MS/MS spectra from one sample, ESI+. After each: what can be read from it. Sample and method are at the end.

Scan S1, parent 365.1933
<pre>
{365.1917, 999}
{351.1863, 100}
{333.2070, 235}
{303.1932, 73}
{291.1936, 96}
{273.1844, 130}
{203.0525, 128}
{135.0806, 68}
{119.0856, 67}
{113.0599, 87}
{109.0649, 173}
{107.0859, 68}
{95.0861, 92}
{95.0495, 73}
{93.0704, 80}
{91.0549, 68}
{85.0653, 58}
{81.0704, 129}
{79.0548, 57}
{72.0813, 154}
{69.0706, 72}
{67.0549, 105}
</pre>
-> Precursor loses C2H2O3 to 291.1936. By mass alone: 119.0856 C9H11+, 113.0599 C6H9O2+, 109.0649 C7H9O+, 107.0859 C8H11+, 95.0861 C7H11+, 95.0495 C6H7O+, 93.0704 C7H9+, 91.0549 C7H7+, 85.0653 C5H9O+, 81.0704 C6H9+, 79.0548 C6H7+, 72.0813 C4H10N+, 69.0706 C5H9+, 67.0549 C5H7+. Often a marker: 91.0549 (benzyl or tropylium); isomers are possible. The spectrum may be mixed. Observed at 6.3 min. Collision energy 40.

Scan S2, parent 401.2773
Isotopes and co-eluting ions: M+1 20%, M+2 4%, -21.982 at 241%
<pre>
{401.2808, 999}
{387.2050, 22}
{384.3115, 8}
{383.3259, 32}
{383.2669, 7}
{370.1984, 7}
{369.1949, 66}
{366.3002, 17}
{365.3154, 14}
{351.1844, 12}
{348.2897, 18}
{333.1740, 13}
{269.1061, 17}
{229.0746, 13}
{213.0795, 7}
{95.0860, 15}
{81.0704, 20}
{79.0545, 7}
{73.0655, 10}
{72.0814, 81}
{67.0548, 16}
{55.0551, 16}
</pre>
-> Tentative composition C22H38N2NaO3+. Another ion of the same compound would help confirm this. Observed at 6.4 min. Collision energy 40.

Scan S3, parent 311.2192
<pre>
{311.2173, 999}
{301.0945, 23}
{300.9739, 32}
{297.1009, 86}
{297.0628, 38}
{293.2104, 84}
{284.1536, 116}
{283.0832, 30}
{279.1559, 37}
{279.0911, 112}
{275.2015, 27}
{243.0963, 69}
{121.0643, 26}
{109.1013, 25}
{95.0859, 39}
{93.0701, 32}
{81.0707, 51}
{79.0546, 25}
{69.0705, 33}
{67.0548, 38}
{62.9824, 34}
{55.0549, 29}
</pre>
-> Precursor loses H2O to 293.2104. By mass alone: 109.1013 C8H13+, 95.0859 C7H11+, 93.0701 C7H9+, 81.0707 C6H9+, 79.0546 C6H7+, 69.0705 C5H9+, 67.0548 C5H7+, 55.0549 C4H7+. The spectrum may be mixed. Observed at 6.4 min. Collision energy 40.

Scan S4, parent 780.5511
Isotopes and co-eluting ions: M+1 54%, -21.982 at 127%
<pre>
{780.5514, 617} = C42H80NNaO8P+ precursor
{721.4748, 550}
{678.6252, 59}
{597.4855, 563}
{575.5054, 91} = C37H67O4+
{532.8459, 57}
{300.9774, 77}
{191.2469, 57}
{184.0728, 104}
{146.9817, 999} = C2H5NaO4P+
{127.8955, 57}
{109.1015, 65} = C8H13+
{95.0861, 163} = C7H11+
{86.0969, 589} = C5H12N+
{81.0705, 214} = C6H9+
{79.0548, 83} = C6H7+
{71.0863, 99} = C5H11+
{71.0736, 122}
{69.0708, 59} = C5H9+
{67.0550, 239} = C5H7+
{57.0708, 120} = C4H9+
{55.0551, 73} = C4H7+
</pre>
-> C42H80NNaO8P+; most likely C42H80NO8P as [M+Na]+. No structure assigned. Class: Glycerophospholipids. Confidence 0.87. Observed at 6.3 min. Collision energy 40.

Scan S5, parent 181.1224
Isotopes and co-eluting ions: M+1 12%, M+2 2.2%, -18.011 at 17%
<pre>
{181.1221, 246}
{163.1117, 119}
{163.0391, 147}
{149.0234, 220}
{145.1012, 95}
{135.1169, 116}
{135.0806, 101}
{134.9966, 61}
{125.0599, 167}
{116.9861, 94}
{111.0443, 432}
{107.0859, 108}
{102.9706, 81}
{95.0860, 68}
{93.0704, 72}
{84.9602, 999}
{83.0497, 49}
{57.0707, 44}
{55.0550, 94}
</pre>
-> C11H17O2+; most likely C11H16O2 as [M+H]+. No structure assigned. Some main peaks are unassigned, so the spectrum may be mixed. Observed at 6.3 min. Collision energy 40.

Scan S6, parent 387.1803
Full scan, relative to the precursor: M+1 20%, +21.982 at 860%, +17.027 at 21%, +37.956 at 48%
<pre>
{105.0700, 999} = C8H9+
</pre>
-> Tentatively Cc1ccc(C2OC3COC(c4ccc(C)cc4)OC3C(C(O)CO)O2)cc1 (C22H26O6, [M+H]+). Confidence 0.59. Observed at 6.3 min. Collision energy 40.
Structure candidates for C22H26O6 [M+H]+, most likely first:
Cc1ccc(C2OC3COC(c4ccc(C)cc4)OC3C(C(O)CO)O2)cc1, p=0.59
other, p=0.41

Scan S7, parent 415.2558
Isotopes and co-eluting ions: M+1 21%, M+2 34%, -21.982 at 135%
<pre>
{415.2582, 999} = C22H36N2NaO4+ precursor
{397.3060, 20}
{397.2541, 47}
{379.2959, 14}
{362.2692, 6} = C22H36NO3+ (NNaO lost)
{350.2699, 7} = C21H36NO3+ (CNNaO lost)
{344.2589, 8} = C22H34NO2+ (H2NNaO2 lost)
{300.9779, 5}
{214.9595, 14}
{214.9329, 10}
{119.0856, 10} = C9H11+
{118.0863, 7} = C5H12NO2+
{107.0498, 11} = C7H7O+
{95.0859, 6} = C7H11+
{86.0605, 15} = C4H8NO+
{81.0704, 9} = C6H9+
{74.0606, 21} = C3H8NO+
{72.0814, 8} = C4H10N+
{70.0657, 19} = C4H8N+
{67.0549, 7} = C5H7+
{64.9781, 9}
{58.0659, 9} = C3H8N+
</pre>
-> C22H36N2NaO4+; most likely C22H36N2O4 as [M+Na]+. No structure assigned. Another ion of the same compound would help confirm this. Confidence 0.78. Observed at 6.3 min. Collision energy 40.

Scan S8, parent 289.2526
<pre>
{289.2521, 895} = C20H33O+ precursor
{271.2403, 101}
{220.9347, 616}
{147.1166, 105} = C11H15+
{133.1011, 116} = C10H13+
{123.1170, 95} = C9H15+
{121.1014, 133} = C9H13+
{119.0856, 133} = C9H11+
{109.1015, 127} = C8H13+
{109.0652, 142} = C7H9O+
{107.0858, 165} = C8H11+
{105.0702, 158} = C8H9+
{95.0859, 234} = C7H11+
{95.0496, 497} = C6H7O+
{93.0703, 301} = C7H9+
{91.0546, 105} = C7H7+
{90.9771, 999}
{81.0704, 268} = C6H9+
{69.0705, 183} = C5H9+
{67.0549, 94} = C5H7+
{57.0705, 95} = C4H9+
{55.0550, 120} = C4H7+
</pre>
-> Composition C20H33O+; not identified further. Confidence 1.00. The spectrum may be mixed. Observed at 6.3 min. Collision energy 40.

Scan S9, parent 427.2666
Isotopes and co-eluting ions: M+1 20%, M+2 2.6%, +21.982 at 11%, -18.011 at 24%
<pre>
{427.2668, 999} = C21H40NaO7+ precursor
{409.3312, 13}
{409.2585, 5} = C21H38NaO6+ (H2O lost)
{395.2418, 27} = C20H36NaO6+ (CH4O lost)
{300.9574, 8}
</pre>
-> Tentative composition C21H40NaO7+. Confidence 0.71. Observed at 6.3 min. Collision energy 40.

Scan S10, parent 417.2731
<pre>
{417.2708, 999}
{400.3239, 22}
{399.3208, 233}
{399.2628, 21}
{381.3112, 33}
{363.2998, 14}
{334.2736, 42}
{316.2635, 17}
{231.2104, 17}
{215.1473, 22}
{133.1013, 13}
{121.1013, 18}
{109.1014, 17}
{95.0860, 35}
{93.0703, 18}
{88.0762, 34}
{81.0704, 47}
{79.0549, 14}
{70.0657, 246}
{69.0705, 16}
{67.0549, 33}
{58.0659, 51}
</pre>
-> By mass alone: 133.1013 C10H13+, 121.1013 C9H13+, 109.1014 C8H13+, 95.0860 C7H11+, 93.0703 C7H9+, 88.0762 C4H10NO+, 81.0704 C6H9+, 79.0549 C6H7+, 70.0657 C4H8N+, 69.0705 C5H9+, 67.0549 C5H7+, 58.0659 C3H8N+. Often a marker: 70.0657 (proline immonium); isomers are possible. The spectrum may be mixed. Observed at 6.3 min. Collision energy 40.

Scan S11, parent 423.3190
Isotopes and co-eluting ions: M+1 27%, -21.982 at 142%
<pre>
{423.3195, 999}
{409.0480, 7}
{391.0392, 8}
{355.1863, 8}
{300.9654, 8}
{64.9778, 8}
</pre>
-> Tentative composition C22H44N2NaO4+. Another ion of the same compound would help confirm this. Observed at 6.4 min. Collision energy 40.

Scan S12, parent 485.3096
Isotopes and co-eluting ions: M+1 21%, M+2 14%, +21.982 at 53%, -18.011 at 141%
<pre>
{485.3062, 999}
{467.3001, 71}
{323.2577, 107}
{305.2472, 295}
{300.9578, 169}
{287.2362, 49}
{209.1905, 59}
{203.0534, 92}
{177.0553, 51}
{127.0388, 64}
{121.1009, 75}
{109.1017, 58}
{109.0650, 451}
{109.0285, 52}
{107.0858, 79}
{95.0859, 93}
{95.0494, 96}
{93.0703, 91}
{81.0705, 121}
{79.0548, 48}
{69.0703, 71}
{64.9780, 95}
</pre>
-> Precursor loses H2O to 467.3001, C6H10O5 to 323.2577, C6H12O6 to 305.2472. By mass alone: 121.1009 C9H13+, 109.1017 C8H13+, 109.0650 C7H9O+, 107.0858 C8H11+, 95.0859 C7H11+, 95.0494 C6H7O+, 93.0703 C7H9+, 81.0705 C6H9+, 79.0548 C6H7+, 69.0703 C5H9+. Observed at 6.3 min. Collision energy 40.

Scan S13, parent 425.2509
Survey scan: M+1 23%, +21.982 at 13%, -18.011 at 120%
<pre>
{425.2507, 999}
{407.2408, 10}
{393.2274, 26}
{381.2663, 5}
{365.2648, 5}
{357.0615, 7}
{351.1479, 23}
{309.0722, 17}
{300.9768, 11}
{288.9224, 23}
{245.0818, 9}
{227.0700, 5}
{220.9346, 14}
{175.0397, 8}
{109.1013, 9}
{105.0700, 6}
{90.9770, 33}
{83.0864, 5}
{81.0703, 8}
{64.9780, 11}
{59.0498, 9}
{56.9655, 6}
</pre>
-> C21H38NaO7+; most likely C21H38O7 as [M+Na]+. No structure assigned. Observed at 6.3 min. Collision energy 40.

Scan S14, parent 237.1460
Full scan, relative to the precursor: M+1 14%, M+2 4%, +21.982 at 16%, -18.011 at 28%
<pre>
{237.1454, 999} = C12H22NaO3+ precursor
{223.0638, 99}
{219.1371, 41} = C12H20NaO2+ (H2O lost)
{215.0885, 41}
{215.0621, 55}
{191.1426, 21}
{131.0855, 84} = C10H11+
{121.1008, 35} = C9H13+
{111.0801, 22} = C7H11O+
{109.1009, 35} = C8H13+
{107.0859, 39} = C8H11+
{95.0860, 58} = C7H11+
{95.0492, 23} = C6H7O+
{93.0700, 29} = C7H9+
{91.0574, 30}
{83.0858, 19} = C6H11+
{81.0705, 42} = C6H9+
{79.0544, 19} = C6H7+
{73.0475, 62}
{69.0702, 27} = C5H9+
{67.0546, 25} = C5H7+
{58.0656, 31}
</pre>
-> C12H22NaO3+; most likely C12H22O3 as [M+Na]+. No structure assigned. Confidence 0.78. Observed at 6.3 min. Collision energy 40.

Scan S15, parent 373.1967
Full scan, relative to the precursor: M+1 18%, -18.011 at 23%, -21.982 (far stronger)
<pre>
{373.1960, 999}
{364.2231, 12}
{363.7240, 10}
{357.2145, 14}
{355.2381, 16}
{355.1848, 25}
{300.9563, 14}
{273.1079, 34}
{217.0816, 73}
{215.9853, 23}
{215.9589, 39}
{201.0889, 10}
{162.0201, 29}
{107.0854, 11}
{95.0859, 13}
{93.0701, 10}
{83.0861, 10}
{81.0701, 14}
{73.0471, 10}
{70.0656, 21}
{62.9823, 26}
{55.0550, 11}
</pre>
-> By mass alone: 107.0854 C8H11+, 95.0859 C7H11+, 93.0701 C7H9+, 83.0861 C6H11+, 81.0701 C6H9+, 70.0656 C4H8N+, 55.0550 C4H7+. Often a marker: 70.0656 (proline immonium); isomers are possible. Observed at 6.4 min. Collision energy 40.

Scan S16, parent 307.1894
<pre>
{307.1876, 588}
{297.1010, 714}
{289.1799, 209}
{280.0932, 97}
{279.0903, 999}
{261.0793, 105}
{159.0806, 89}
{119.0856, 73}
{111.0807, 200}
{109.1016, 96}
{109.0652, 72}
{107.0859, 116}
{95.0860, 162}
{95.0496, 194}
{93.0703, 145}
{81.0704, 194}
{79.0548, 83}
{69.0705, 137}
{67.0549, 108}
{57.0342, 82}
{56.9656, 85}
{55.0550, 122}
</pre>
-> By mass alone: 119.0856 C9H11+, 111.0807 C7H11O+, 109.1016 C8H13+, 109.0652 C7H9O+, 107.0859 C8H11+, 95.0860 C7H11+, 95.0496 C6H7O+, 93.0703 C7H9+, 81.0704 C6H9+, 79.0548 C6H7+, 69.0705 C5H9+, 67.0549 C5H7+, 57.0342 C3H5O+, 55.0550 C4H7+. The spectrum may be mixed. Observed at 6.4 min. Collision energy 40.

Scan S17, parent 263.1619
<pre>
{263.1623, 999} = C14H24NaO3+ precursor
{234.9614, 35}
{231.1362, 31} = C13H20NaO2+ (CH4O lost)
{217.9470, 38}
{217.9196, 33}
{216.9513, 42}
{137.0960, 41} = C9H13O+
{135.1164, 36} = C10H15+
{133.1011, 35} = C10H13+
{121.1012, 56} = C9H13+
{119.0854, 42} = C9H11+
{109.1014, 50} = C8H13+
{107.0861, 48} = C8H11+
{100.0762, 69}
{95.0861, 94} = C7H11+
{93.0702, 42} = C7H9+
{84.9601, 78}
{81.0705, 95} = C6H9+
{79.0546, 34} = C6H7+
{69.0704, 29} = C5H9+
{67.0549, 57} = C5H7+
{55.0548, 34} = C4H7+
</pre>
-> Tentative composition C14H24NaO3+. Confidence 0.81. The spectrum may be mixed. Observed at 6.3 min. Collision energy 40.

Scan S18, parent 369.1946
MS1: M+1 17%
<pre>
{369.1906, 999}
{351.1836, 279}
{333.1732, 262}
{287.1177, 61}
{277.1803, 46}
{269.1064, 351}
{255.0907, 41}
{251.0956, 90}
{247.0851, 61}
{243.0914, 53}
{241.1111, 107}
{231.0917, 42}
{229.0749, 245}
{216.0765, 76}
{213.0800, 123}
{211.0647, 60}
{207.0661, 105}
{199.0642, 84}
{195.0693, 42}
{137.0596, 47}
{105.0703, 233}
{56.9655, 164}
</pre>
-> Likely calcium adduct ion: CaC18H33O5+. Confidence 0.58. Observed at 6.4 min. Collision energy 40.

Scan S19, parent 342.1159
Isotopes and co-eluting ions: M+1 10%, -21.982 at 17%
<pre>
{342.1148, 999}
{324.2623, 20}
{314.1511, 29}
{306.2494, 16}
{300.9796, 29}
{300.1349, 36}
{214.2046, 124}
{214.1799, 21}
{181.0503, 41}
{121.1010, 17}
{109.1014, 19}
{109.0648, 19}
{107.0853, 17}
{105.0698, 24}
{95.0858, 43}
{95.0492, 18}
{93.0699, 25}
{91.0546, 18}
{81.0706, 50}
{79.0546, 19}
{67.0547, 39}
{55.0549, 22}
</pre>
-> By mass alone: 121.1010 C9H13+, 109.1014 C8H13+, 107.0853 C8H11+, 105.0698 C8H9+, 95.0858 C7H11+, 95.0492 C6H7O+, 93.0699 C7H9+, 91.0546 C7H7+, 81.0706 C6H9+, 79.0546 C6H7+, 67.0547 C5H7+, 55.0549 C4H7+. Observed at 6.4 min. Collision energy 40.

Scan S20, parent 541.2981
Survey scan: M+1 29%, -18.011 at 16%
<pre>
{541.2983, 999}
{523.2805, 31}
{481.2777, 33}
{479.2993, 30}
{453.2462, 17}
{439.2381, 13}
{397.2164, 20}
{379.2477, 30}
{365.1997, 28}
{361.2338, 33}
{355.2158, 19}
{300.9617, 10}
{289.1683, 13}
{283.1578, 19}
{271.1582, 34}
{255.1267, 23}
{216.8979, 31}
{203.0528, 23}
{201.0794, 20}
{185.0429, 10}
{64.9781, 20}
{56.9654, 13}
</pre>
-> Precursor loses C2H4O2 to 481.2777, C6H10O5 to 379.2477. Observed at 6.3 min. Collision energy 40.

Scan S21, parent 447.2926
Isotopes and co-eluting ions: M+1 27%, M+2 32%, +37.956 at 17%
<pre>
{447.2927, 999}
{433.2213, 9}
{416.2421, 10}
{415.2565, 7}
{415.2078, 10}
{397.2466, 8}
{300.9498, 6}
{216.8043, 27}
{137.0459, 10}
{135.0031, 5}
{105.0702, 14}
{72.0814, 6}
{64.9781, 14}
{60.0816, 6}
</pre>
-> By mass alone: 105.0702 C8H9+, 72.0814 C4H10N+, 60.0816 C3H10N+. Observed at 6.4 min. Collision energy 40.

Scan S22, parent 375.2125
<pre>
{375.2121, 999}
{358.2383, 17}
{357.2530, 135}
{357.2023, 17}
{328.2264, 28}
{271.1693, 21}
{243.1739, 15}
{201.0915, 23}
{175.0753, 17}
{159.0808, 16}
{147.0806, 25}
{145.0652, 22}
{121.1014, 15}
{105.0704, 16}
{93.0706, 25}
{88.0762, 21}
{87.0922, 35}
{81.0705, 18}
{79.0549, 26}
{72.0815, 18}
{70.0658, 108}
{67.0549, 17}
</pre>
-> By mass alone: 121.1014 C9H13+, 105.0704 C8H9+, 93.0706 C7H9+, 88.0762 C4H10NO+, 87.0922 C4H11N2+, 81.0705 C6H9+, 79.0549 C6H7+, 72.0815 C4H10N+, 70.0658 C4H8N+, 67.0549 C5H7+. Often a marker: 70.0658 (proline immonium); isomers are possible. The spectrum may be mixed. Observed at 6.3 min. Collision energy 40.

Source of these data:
Species: Triticum aestivum
Acquired on: Thermo Q Exactive HF-X Orbitrap
Extract: 80% methanol
Strain: Zhoumai 22
Material: grain
Method: positive polarity, C18
Run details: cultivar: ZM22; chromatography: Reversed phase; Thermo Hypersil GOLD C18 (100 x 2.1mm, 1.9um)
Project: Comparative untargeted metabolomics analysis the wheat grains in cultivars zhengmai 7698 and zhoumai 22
